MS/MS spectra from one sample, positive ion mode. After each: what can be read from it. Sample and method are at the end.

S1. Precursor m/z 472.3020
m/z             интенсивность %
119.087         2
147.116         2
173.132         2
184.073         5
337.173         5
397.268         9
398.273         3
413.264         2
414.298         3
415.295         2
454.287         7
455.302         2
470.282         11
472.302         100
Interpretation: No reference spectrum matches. Ranked ion formulas (unconfirmed): C21H47NO8P+ (score 0.14, explains 92%). Mass differences fit C2H5NO2 to 397.268. Observed at 329 s.

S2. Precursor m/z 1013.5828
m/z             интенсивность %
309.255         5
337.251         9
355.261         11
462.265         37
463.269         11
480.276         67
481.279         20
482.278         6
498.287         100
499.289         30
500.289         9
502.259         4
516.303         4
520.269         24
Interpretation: Ion formula probably C52H89N2O13S2+. This ion alone may not settle the call. Observed at 251 s.

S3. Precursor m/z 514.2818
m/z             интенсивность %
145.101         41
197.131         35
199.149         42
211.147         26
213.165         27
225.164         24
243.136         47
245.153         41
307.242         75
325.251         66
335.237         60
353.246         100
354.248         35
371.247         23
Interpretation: Tentatively CC(CCC(=O)NCCS(=O)(=O)O)C1CCC2C3C(O)CC4CC(O)CCC4(C)C3CC(=O)C12C or a related isomer (C26H43NO7S, [M+H]+). Observed at 222 s.
Peak formulas, by exact mass: 145.101 = C11H13+ | 197.131 = C15H17+ | 211.147 = C16H19+ | 225.164 = C17H21+ | 243.136 = C16H19O2+ | 245.153 = C16H21O2+ | 325.251 = C23H33O+
Structure candidates for C26H43NO7S [M+H]+, most likely first: 40% CC(CCC(=O)NCCS(=O)(=O)O)C1CCC2C3C(O)CC4CC(O)CCC4(C)C3CC(=O)C12C | 60% not listed

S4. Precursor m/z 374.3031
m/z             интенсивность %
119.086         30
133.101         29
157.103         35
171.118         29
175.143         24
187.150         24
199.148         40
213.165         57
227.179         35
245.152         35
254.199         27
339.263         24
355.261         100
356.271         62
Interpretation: Ion formula probably C24H40NO2+. This ion alone may not settle the call. Observed at 314 s.
Peak formulas, by exact mass: 119.086 = C9H11+ | 133.101 = C10H13+ | 171.118 = C13H15+ | 199.148 = C15H19+ | 213.165 = C16H21+ | 227.179 = C17H23+ | 245.152 = C16H21O2+

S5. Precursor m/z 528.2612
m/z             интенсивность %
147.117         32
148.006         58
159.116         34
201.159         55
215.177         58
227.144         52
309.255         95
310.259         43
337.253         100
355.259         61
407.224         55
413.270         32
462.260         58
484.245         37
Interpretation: Ion formula probably C26H42NO8S+. A better scan would help confirm this. Observed at 239 s.
Peak formulas, by exact mass: 147.117 = C11H15+ | 148.006 = C4H6NO3S+ | 159.116 = C12H15+ | 215.177 = C16H23+ | 309.255 = C23H33+ | 355.259 = C24H35O2+ | 407.224 = C23H35O4S+ | 413.270 = C23H41O4S+

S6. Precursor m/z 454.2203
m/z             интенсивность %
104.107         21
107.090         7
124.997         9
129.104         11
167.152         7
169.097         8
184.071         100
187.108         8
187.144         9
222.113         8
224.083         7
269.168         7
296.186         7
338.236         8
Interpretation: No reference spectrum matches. Formula: undetermined. Small ions: 104.107 C5H14NO+. Observed at 208 s.

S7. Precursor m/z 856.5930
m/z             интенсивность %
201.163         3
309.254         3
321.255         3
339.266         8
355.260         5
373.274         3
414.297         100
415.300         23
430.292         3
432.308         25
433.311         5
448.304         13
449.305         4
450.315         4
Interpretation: Composition C50H82NO10+; not identified further. Class: Steroids and steroid derivatives. A better scan would help confirm this. Observed at 301 s.
Peak formulas, by exact mass: 339.266 = C24H35O+ | 355.260 = C24H35O2+ | 414.297 = C26H40NO3+ | 432.308 = C26H42NO4+ | 448.304 = C26H42NO5+

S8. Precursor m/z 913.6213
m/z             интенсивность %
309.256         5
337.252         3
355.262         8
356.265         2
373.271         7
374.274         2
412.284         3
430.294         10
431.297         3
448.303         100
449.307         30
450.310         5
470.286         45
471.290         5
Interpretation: Ion formula probably C52H85N2O11+. A better scan would help confirm this. Observed at 289 s.
Peak formulas, by exact mass: 430.294 = C26H40NO4+
Structure candidates for C52H84N2O11 [M+H]+, most likely first: 25% CC(CCC(=O)NCC(=O)OC1CCC2(C)C(C1)CC(O)C1C2CC(O)C2(C)C(C(C)CCC(=O)NCC(=O)O)CCC12)C1CCC2C3C(O)CC4CC(O)CCC4(C)C3CC(O)C12C | 6% CC(CCC(=O)NCC(=O)OC1CC2C(C(O)CC3CC(O)CCC32C)C2CCC(C(C)CCC(=O)C(N)C(=O)O)C12C)C1CCC2C3C(O)CC4CC(O)CCC4(C)C3CC(O)C12C | 69% not listed

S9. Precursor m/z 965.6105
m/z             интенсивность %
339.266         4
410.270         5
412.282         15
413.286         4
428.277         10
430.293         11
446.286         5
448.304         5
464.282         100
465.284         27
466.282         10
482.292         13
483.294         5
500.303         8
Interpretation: Ion formula probably C53H86N2NaO12+. This ion alone may not settle the call. Observed at 261 s.

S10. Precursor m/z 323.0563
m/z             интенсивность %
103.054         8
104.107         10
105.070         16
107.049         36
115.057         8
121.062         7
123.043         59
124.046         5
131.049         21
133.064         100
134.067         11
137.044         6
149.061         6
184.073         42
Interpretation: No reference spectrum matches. Formula: undetermined. Small ions: 105.070 C8H9+, 104.107 C5H14NO+, 103.054 C8H7+. Observed at 221 s.

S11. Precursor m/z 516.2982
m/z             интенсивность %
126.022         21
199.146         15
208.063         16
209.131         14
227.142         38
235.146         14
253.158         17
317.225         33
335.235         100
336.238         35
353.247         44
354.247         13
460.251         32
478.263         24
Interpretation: Ion formula probably C26H46NO7S+. Class: Steroids and steroid derivatives. Observed at 236 s.
Peak formulas, by exact mass: 126.022 = C2H8NO3S+ | 199.146 = C15H19+ | 208.063 = C7H14NO4S+ | 209.131 = C16H17+ | 227.142 = C16H19O+ | 235.146 = C18H19+ | 253.158 = C18H21O+ | 317.225 = C24H29+ | 335.235 = C24H31O+

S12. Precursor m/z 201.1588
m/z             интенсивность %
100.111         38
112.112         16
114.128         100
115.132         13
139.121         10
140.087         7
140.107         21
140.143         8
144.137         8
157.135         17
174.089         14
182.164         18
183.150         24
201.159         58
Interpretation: Ion formula probably C10H21N2O2+. Observed at 235 s.
Peak formulas, by exact mass: 100.111 = C6H14N+ | 112.112 = C7H14N+ (C3H7NO2 lost) | 114.128 = C7H16N+ (C3H5NO2 lost) | 140.107 = C8H14NO+ (C2H7NO lost) | 140.143 = C9H18N+ (CH3NO2 lost) | 144.137 = C8H18NO+ (C2H3NO lost) | 183.150 = C10H19N2O+ (H2O lost) | 201.159 = C10H21N2O2+ precursor

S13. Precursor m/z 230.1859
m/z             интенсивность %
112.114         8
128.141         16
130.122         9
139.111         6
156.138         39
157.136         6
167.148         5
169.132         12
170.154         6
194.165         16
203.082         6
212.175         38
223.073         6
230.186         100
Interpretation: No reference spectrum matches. Ranked ion formulas (unconfirmed): C11H24N3O2+ (score 0.79, explains 65%). The first would be C11H23N3O2 as [M+H]+. Assuming C11H24N3O2+: fragments: 212.175 C11H22N3O+, 194.165 C11H20N3+, 170.154 C10H20NO+, 169.132 C9H17N2O+, 156.138 C9H18NO+, 139.111 C9H15O+, 130.122 C7H16NO+. Mass differences fit H2O to 212.175, 2 H2O to 194.165. Observed at 219 s.

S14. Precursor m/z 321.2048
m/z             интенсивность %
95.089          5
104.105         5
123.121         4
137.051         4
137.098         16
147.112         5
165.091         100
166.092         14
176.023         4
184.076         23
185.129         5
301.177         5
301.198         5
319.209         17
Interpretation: Likely 5'-Carboxy-alpha-chromanol, Cc1c(C)c2c(c(C)c1O)CCC(C)(CCCC(C)C(=O)O)O2 (C19H28O4, [M+H]+). Observed at 215 s.
Peak formulas, by exact mass: 165.091 = C10H13O2+
Structure candidates for C19H28O4 [M+H]+, most likely first: 78% 5'-Carboxy-alpha-chromanol, Cc1c(C)c2c(c(C)c1O)CCC(C)(CCCC(C)C(=O)O)O2 | 6% Cc1c(C)c2c(c(C)c1O)CCC(C)(CCC(=O)OC(C)C)O2 | 16% not listed

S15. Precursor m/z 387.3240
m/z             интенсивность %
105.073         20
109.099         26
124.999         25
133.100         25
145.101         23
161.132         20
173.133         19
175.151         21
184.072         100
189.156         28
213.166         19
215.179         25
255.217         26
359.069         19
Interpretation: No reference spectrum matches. Formula: undetermined. Small ions: 161.132 C12H17+. Observed at 333 s.

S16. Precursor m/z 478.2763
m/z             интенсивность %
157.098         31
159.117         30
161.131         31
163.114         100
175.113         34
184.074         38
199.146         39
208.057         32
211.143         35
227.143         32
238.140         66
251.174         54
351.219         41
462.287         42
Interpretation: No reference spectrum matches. Formula: undetermined. Small ions: 159.117 C12H15+. Observed at 229 s.

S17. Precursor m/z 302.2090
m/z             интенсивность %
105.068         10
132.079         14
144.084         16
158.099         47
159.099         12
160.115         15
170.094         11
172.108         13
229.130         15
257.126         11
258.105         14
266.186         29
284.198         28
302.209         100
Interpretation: Ion formula probably C14H28N3O4+. A better scan would help confirm this. Observed at 210 s.

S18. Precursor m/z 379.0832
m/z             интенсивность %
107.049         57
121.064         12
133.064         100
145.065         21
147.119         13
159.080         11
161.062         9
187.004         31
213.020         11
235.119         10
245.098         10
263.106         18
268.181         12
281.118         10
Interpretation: Tentatively Enterolactone 3''-sulfate, O=C1OCC(Cc2cccc(OS(=O)(=O)O)c2)C1Cc1cccc(O)c1 or a related isomer (C18H18O7S, [M+H]+). Observed at 232 s.
Peak formulas, by exact mass: 107.049 = C7H7O+ | 121.064 = C8H9O+ | 133.064 = C9H9O+ | 145.065 = C10H9O+ | 159.080 = C11H11O+ | 161.062 = C7H13O2S+ | 187.004 = C7H7O4S+ | 245.098 = C15H17OS+ | 281.118 = C18H17O3+ (H2O4S lost)
Structure candidates for C18H18O7S [M+H]+, most likely first: 30% Enterolactone 3'-sulfate, O=C1OCC(Cc2cccc(O)c2)C1Cc1cccc(OS(=O)(=O)O)c1 | 30% Enterolactone 3''-sulfate, O=C1OCC(Cc2cccc(OS(=O)(=O)O)c2)C1Cc1cccc(O)c1 | 40% not listed

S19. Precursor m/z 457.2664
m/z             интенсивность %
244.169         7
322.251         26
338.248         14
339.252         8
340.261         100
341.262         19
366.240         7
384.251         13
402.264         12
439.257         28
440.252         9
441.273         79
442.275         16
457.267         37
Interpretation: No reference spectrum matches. Ranked ion formulas (unconfirmed): C26H37N2O5+ (score 0.48, explains 82%); C24H38N2NaO5+ (score 0.22, explains 84%). Mass differences fit H2O to 439.257. Observed at 219 s.

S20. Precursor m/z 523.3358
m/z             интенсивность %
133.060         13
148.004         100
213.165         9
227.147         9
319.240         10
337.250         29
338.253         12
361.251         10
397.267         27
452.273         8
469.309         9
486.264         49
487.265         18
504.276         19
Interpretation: Tentatively Asn-CA, CC(CCC(=O)NC(CC(N)=O)C(=O)O)C1CCC2C3C(O)CC4CC(O)CCC4(C)C3CC(O)C12C or a related isomer (C28H46N2O7, [M+H]+). A better scan would help confirm this. Observed at 261 s.
Peak formulas, by exact mass: 133.060 = C4H9N2O3+ | 213.165 = C16H21+ | 319.240 = C19H31N2O2+ | 337.250 = C19H33N2O3+ | 397.267 = C21H37N2O5+ | 469.309 = C28H41N2O4+ (3 H2O lost)
Structure candidates for C28H46N2O7 [M+H]+, most likely first: 18% Asn-CA, CC(CCC(=O)NC(CC(N)=O)C(=O)O)C1CCC2C3C(O)CC4CC(O)CCC4(C)C3CC(O)C12C | 82% not listed

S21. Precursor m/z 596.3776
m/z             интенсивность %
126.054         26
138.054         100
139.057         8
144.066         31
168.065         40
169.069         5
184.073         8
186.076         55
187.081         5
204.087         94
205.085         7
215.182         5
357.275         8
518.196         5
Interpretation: Tentatively CC(=O)NC1C(OC2CC3C4CCC(C(C)CCC(=O)O)C4(C)CCC3C3(C)CCC(O)CC23)OC(CO)C(O)C1O or a related isomer (C32H53NO9, [M+H]+). Class: Steroids and steroid derivatives. Observed at 279 s.
Peak formulas, by exact mass: 126.054 = C6H8NO2+ | 138.054 = C7H8NO2+ | 144.066 = C6H10NO3+ | 168.065 = C8H10NO3+ | 186.076 = C8H12NO4+ | 204.087 = C8H14NO5+ | 205.085 = C12H13O3+ | 357.275 = C24H37O2+
Structure candidates for C32H53NO9 [M+H]+, most likely first: 11% CC(=O)NC1C(OC2CC3C4CCC(C(C)CCC(=O)O)C4(C)CCC3C3(C)CCC(O)CC23)OC(CO)C(O)C1O | 8% CC(=O)NC1C(OC2CCC3(C)C(C2)CC(O)C2C3CCC3(C)C(C(C)CCC(=O)O)CCC23)OC(CO)C(O)C1O | 5% CC(=O)NC1C(OC2CC3CC(O)CCC3(C)C3CCC4(C)C(C(C)CCC(=O)O)CCC4C23)OC(CO)C(O)C1O | 5% CC(=O)NC1C(OC2CCC3(C)C(CCC4C3CC(O)C3(C)C(C(C)CCC(=O)O)CCC43)C2)OC(CO)C(O)C1O | 4% CC(=O)NC1C(OC2CCC3(C)C(C2)C(O)CC2C4CCC(C(C)CCC(=O)O)C4(C)CCC23)OC(CO)C(O)C1O | 67% not listed

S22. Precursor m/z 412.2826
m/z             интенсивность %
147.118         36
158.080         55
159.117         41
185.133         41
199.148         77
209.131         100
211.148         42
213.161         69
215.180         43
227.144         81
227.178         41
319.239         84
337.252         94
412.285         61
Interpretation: Likely formula C26H41NO5 ([M+H-2H2O]+, ion C26H38NO3+). Class: Steroids and steroid derivatives. Observed at 283 s.
Peak formulas, by exact mass: 147.118 = C11H15+ | 158.080 = C7H12NO3+ | 159.117 = C12H15+ | 185.133 = C14H17+ | 199.148 = C15H19+ | 209.131 = C16H17+ | 211.148 = C16H19+ | 213.161 = C16H21+ | 215.180 = C16H23+ | 227.144 = C16H19O+ | 227.178 = C17H23+ | 319.239 = C24H31+ (C2H7NO3 lost) | 337.252 = C24H33O+ (C2H5NO2 lost) | 412.285 = C26H38NO3+ precursor

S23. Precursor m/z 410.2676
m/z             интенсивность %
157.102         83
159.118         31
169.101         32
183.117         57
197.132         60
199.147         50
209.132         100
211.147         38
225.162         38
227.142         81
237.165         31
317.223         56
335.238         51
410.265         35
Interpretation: Ion formula probably C26H36NO3+. Possibly formed in the source. Observed at 270 s.
Peak formulas, by exact mass: 157.102 = C12H13+ | 159.118 = C12H15+ | 169.101 = C13H13+ | 183.117 = C14H15+ | 197.132 = C15H17+ | 199.147 = C15H19+ | 209.132 = C16H17+ | 211.147 = C16H19+ | 225.162 = C17H21+ | 227.142 = C16H19O+ | 237.165 = C18H21+ | 317.223 = C24H29+ (C2H7NO3 lost) | 335.238 = C24H31O+ (C2H5NO2 lost) | 410.265 = C26H36NO3+ precursor

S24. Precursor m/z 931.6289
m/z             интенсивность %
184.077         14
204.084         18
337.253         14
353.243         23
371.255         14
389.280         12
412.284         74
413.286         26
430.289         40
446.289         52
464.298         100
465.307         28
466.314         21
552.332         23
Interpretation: Ion formula probably C52H87N2O12+. A better scan would help confirm this. Observed at 231 s.
Peak formulas, by exact mass: 204.084 = C8H14NO5+ | 337.253 = C24H33O+ | 412.284 = C26H38NO3+ | 446.289 = C26H40NO5+
Structure candidates for C26H43NO6 [2M+H]+, most likely first: 30% glycocholic acid, CC(CCC(=O)NCC(=O)O)C1CCC2C3C(O)CC4CC(O)CCC4(C)C3CC(O)C12C | 70% not listed

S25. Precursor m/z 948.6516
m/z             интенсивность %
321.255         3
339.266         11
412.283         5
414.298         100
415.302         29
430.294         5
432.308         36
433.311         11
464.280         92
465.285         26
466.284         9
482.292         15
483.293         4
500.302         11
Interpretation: Ion formula probably C52H90N3O12+. This ion alone may not settle the call. Observed at 285 s.

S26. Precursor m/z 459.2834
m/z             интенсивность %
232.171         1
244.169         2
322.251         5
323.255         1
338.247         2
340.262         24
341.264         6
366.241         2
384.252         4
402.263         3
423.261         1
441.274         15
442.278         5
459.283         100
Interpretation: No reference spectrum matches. Ranked ion formulas (unconfirmed): C24H40N2NaO5+ (score 0.08, explains 98%). Mass differences fit H2O to 441.274, C2H5NO2 to 384.252. Observed at 220 s.

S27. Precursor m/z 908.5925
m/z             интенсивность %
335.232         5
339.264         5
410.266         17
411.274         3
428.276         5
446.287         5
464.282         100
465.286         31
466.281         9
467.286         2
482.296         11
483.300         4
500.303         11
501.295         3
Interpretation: Ion formula probably C52H82N3O10+. This ion alone may not settle the call. Observed at 269 s.
Peak formulas, by exact mass: 335.232 = C19H31N2O3+ | 500.303 = C29H42NO6+

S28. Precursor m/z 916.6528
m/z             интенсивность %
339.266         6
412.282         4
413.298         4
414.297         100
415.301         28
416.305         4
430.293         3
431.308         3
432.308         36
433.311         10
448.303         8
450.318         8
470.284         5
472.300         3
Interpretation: Ion formula probably C52H90N3O10+. This ion alone may not settle the call. Observed at 303 s.

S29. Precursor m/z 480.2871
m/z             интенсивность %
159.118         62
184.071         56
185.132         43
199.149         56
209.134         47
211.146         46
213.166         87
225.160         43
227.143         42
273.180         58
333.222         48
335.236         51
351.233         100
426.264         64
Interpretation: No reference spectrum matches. Ranked ion formulas (unconfirmed): C25H42N3O4S+ (score 0.09, explains 100%). Observed at 234 s.

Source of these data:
Source given for the study: animalia
Acquired on: maXis
Preparation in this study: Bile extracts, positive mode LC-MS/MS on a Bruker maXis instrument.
Material: bile
Method: positive mode LC-MS/MS, maXis
Title: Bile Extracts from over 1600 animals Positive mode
